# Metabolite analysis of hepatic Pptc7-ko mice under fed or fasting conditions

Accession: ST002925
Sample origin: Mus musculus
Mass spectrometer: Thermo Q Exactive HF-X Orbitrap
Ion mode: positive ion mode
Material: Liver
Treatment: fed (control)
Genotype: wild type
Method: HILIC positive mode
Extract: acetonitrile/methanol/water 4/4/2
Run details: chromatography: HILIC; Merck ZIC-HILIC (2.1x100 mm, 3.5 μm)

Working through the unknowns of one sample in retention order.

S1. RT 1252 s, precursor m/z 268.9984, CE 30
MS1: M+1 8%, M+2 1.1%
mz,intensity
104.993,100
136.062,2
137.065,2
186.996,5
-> Likely salt cluster ion: C6H9O6Na4+.

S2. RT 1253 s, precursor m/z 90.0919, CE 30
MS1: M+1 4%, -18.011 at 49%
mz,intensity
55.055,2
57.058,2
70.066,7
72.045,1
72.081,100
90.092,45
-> Neutral losses: H2O to 72.081. Low-mass fragments fit 72.081 C4H10N+.

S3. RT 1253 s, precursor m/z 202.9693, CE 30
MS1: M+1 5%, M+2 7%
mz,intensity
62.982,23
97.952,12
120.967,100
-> Likely salt cluster ion: C2H6O6PNa2+.
